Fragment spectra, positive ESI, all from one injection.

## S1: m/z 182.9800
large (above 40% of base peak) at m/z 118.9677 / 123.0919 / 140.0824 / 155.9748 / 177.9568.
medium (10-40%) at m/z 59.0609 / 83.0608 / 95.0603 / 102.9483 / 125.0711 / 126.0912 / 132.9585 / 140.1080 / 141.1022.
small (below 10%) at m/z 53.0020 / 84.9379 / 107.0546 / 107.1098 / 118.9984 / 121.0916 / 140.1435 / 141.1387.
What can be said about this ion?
Reads as inorganic or metal-containing ion. A better scan would help confirm this. Estimated probability 0.78. tR 707 s.

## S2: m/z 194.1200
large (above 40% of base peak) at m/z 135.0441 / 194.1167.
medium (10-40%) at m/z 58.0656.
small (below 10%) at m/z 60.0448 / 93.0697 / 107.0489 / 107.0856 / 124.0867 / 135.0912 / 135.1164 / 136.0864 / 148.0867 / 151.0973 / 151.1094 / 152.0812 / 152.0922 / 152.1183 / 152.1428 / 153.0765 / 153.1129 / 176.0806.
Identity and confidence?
Tentative composition C11H16NO2+. Estimated probability 0.80. tR 709 s.
Peak assignments: m/z 194.1167 C11H16NO2+ (precursor); m/z 135.1164 C10H15+ loss of CHNO2; m/z 135.0441 C8H7O2+ loss of C3H9N; m/z 58.0656 C3H8N+

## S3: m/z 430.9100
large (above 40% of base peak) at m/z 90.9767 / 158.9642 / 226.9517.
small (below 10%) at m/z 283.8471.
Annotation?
Reads as inorganic or metal-containing ion. Estimated probability 0.80. tR 709 s.

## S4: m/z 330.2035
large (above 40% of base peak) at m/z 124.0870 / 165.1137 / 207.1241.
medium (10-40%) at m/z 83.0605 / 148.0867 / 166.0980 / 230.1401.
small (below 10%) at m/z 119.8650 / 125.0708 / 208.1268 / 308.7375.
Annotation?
Tentative composition C16H24N7O+. This ion alone may not settle the call. Estimated probability 0.56. tR 709 s.
Peak assignments: m/z 230.1401 C12H16N5+; m/z 207.1241 C10H15N4O+; m/z 166.0980 C8H12N3O+; m/z 165.1137 C8H13N4+; m/z 148.0867 C8H10N3+; m/z 124.0870 C6H10N3+; m/z 83.0605 C4H7N2+

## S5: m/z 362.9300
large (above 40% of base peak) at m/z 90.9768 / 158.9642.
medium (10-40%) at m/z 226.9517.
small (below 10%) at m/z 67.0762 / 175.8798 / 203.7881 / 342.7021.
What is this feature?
Reads as salt cluster ion (C2H9O10SNa6+). Estimated probability 0.97. tR 709 s.

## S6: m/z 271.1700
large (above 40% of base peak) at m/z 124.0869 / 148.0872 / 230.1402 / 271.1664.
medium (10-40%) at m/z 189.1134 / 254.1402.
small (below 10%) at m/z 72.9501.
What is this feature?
By mass alone: 124.0869 C6H10N3+. No confident formula. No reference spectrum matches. tR 710 s.

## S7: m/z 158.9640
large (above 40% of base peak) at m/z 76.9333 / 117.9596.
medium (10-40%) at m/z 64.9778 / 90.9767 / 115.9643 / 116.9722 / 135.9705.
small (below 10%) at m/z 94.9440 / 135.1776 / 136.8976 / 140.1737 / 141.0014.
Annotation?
Reads as inorganic or metal-containing ion. Estimated probability 0.80. tR 710 s.

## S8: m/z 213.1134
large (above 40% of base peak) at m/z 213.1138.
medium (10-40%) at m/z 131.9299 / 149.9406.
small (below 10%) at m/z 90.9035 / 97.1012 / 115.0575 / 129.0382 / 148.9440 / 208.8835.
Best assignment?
Reads as inorganic or metal-containing ion. Estimated probability 0.80. tR 711 s.

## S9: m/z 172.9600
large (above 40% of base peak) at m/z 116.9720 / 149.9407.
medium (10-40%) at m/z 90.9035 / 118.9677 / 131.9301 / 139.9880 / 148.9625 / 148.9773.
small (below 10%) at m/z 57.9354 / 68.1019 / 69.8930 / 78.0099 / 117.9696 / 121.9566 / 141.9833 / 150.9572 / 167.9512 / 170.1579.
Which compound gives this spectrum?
Reads as inorganic or metal-containing ion. Estimated probability 0.80. tR 712 s.

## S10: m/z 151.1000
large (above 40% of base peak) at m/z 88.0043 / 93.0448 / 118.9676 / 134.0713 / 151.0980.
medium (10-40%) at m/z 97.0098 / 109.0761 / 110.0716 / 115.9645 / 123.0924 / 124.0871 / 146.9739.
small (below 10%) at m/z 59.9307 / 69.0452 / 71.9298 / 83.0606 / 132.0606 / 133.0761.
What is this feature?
Tentative composition C7H11N4+. Estimated probability 0.85. tR 712 s.
Peak assignments: m/z 151.0980 C7H11N4+ (precursor); m/z 134.0713 C7H8N3+ loss of NH3; m/z 124.0871 C6H10N3+ loss of HCN; m/z 110.0716 C5H8N3+ loss of C2H3N; m/z 109.0761 C6H9N2+ loss of CH2N2; m/z 93.0448 C5H5N2+ loss of C2H6N2; m/z 83.0606 C4H7N2+ loss of C3H4N2; m/z 69.0452 C3H5N2+ loss of C4H6N2

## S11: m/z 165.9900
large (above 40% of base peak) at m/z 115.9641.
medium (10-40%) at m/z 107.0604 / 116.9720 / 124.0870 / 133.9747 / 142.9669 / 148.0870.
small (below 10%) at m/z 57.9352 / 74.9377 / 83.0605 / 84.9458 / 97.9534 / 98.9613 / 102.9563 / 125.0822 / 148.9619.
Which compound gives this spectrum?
Reads as inorganic or metal-containing ion. Estimated probability 0.80. tR 712 s.

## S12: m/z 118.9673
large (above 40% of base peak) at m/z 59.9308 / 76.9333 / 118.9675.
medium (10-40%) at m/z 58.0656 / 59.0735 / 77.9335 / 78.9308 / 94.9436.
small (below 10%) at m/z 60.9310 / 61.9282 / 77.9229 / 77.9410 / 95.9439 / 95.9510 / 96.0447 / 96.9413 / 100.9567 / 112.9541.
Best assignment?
Reads as inorganic or metal-containing ion. Estimated probability 0.80. tR 713 s.

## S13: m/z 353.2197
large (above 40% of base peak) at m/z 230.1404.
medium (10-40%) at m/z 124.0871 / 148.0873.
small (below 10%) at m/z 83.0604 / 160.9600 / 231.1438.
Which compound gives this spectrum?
Tentative composition C18H25N8+. This ion alone may not settle the call. Estimated probability 0.58. tR 713 s.
Peak assignments: m/z 230.1404 C12H16N5+; m/z 148.0873 C8H10N3+; m/z 124.0871 C6H10N3+

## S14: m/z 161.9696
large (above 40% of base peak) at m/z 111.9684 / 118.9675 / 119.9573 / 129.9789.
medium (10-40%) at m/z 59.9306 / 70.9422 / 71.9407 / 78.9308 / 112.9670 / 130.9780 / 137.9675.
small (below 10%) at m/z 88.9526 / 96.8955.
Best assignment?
Reads as inorganic or metal-containing ion. Estimated probability 0.80. tR 713 s.

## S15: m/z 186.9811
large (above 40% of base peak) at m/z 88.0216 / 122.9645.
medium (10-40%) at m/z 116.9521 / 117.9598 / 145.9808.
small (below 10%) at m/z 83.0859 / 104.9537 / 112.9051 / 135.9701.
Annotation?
Reads as inorganic or metal-containing ion. Estimated probability 0.80. tR 714 s.

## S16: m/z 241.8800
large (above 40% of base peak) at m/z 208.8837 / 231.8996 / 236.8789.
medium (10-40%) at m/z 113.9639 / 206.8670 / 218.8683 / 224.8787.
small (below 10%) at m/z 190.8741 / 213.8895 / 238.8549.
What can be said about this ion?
Reads as inorganic or metal-containing ion. Estimated probability 0.80. tR 714 s.

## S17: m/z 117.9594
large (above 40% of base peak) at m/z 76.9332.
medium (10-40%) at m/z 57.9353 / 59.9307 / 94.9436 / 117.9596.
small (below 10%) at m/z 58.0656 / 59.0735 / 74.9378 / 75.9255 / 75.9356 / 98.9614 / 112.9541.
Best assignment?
Reads as inorganic or metal-containing ion. Estimated probability 0.80. tR 715 s.

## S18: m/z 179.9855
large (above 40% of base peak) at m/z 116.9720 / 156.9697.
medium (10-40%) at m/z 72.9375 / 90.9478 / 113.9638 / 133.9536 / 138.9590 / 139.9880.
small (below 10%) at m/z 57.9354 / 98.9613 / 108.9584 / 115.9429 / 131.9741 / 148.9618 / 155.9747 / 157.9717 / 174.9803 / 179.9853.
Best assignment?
Reads as iron adduct ion (FeC5H6N3O+). Estimated probability 0.94. tR 715 s.

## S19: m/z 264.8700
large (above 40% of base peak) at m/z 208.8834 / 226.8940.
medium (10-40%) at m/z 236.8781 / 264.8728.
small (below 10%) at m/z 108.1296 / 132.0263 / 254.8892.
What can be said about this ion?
Reads as inorganic or metal-containing ion. Estimated probability 0.80. tR 716 s.

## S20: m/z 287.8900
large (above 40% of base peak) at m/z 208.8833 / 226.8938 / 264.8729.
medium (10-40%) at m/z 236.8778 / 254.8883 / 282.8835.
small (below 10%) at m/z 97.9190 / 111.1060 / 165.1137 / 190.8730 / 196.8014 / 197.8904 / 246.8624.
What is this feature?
Reads as inorganic or metal-containing ion. Estimated probability 0.80. tR 716 s.

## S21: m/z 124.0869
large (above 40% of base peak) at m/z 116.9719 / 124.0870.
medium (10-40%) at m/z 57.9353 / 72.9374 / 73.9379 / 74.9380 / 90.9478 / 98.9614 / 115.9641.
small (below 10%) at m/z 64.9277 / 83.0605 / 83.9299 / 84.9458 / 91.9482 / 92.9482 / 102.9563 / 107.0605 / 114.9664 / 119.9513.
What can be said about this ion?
C6H10N3+; most likely C6H9N3 as [M+H]+. No structure assigned. Some main peaks are unassigned, so the spectrum may be mixed. tR 717 s.

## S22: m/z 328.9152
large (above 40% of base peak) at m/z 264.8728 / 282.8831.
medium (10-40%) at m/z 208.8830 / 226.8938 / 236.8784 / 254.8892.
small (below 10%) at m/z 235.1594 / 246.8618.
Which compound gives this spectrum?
Reads as inorganic or metal-containing ion. Estimated probability 0.80. tR 718 s.

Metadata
Species: Mus musculus
MS platform: Q Exactive
Preparation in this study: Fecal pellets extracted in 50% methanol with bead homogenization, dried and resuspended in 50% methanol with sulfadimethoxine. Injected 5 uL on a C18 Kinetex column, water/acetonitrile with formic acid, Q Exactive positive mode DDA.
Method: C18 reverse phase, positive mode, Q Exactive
Time: day 62
Strain: C57BL/6N
Social defeat: SHC
Treatment: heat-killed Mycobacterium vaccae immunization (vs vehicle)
Latitude and longitude as deposited: 40.10 N, 107.25 W
Material: feces
Setting: normal light:dark cycle
Data set: ONR Primary - Stool
Keywords: GNPS, stool, sleep, metabolomics
